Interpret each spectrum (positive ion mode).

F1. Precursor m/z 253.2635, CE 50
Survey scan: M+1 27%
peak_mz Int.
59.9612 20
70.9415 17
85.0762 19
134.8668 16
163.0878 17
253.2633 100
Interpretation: Best ion formula, uncertain: C16H33N2+. This scan alone may not settle the call. RT 5.3 min.

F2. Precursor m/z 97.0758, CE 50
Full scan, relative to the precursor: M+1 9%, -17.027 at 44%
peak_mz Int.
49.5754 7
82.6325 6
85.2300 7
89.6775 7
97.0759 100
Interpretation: The ion is C5H9N2+. This scan alone may not settle the call. RT 5.3 min.

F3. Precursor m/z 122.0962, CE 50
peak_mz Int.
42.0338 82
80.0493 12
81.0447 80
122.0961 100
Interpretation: C8H12N+; most likely C8H11N as [M+H]+. No structure assigned. The spectrum may be mixed. RT 5.3 min.
Peaks: 122.0961 C8H12N+ precursor; 80.0493 C5H6N+ loss of C3H6; 42.0338 C2H4N+ loss of C6H8

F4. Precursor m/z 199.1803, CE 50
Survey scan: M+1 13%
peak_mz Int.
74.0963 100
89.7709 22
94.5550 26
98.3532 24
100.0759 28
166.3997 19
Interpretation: C11H23N2O+; most likely C11H22N2O as [M+H]+. No structure assigned. Likely class: Organic carbonic acids and derivatives. RT 5.3 min.
Peaks: 100.0759 C5H10NO+ loss of C6H13N; 74.0963 C4H12N+ loss of C7H11NO
Structure candidates for C11H22N2O [M+H]+, most likely first: 3-cyclohexyl-1,1-diethylurea, CCN(CC)C(=O)NC1CCCCC1 0.22; something else 0.78

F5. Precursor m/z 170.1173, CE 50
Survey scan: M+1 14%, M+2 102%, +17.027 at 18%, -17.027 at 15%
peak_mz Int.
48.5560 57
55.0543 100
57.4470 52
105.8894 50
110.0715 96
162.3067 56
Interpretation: The ion is C9H16NO2+. Some main peaks are unassigned, so the spectrum may be mixed. RT 5.3 min.

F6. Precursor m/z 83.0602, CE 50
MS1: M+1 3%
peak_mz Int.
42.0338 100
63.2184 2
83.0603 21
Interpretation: The ion is C4H7N2+. This scan alone may not settle the call. RT 5.3 min.
Peaks: 83.0603 C4H7N2+ precursor; 42.0338 C2H4N+ loss of C2H3N

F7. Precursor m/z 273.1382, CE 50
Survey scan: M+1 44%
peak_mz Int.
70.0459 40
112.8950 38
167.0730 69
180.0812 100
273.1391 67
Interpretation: Best ion formula, uncertain: C19H17N2+. RT 5.3 min.
Peaks: 273.1391 C19H17N2+ precursor; 180.0812 C13H10N+ loss of C6H7N; 167.0730 C12H9N+•
Structure candidates for C19H16N2 [M+H]+, most likely first: N,N'-diphenylbenzenecarboximidamide, c1ccc(N=C(Nc2ccccc2)c2ccccc2)cc1 0.28; N-(benzhydrylideneamino)aniline, c1ccc(NN=C(c2ccccc2)c2ccccc2)cc1 0.05; something else 0.67

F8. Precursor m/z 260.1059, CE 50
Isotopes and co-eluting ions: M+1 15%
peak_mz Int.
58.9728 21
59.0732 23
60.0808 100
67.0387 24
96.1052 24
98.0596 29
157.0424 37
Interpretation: Best ion formula, uncertain: C10H18N3O3S+. RT 5.3 min.
Peaks: 157.0424 C6H9N2OS+ loss of C4H9NO2; 98.0596 C5H8NO+ loss of C5H10N2O2S; 60.0808 C3H10N+

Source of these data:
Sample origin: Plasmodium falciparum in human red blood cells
Instrument: Thermo Orbitrap Exploris 240
Treatment: vehicle (DMSO)
Health: infected
Material: red blood cells
Time: 8 h
Strain: PfD7-GFP
Sample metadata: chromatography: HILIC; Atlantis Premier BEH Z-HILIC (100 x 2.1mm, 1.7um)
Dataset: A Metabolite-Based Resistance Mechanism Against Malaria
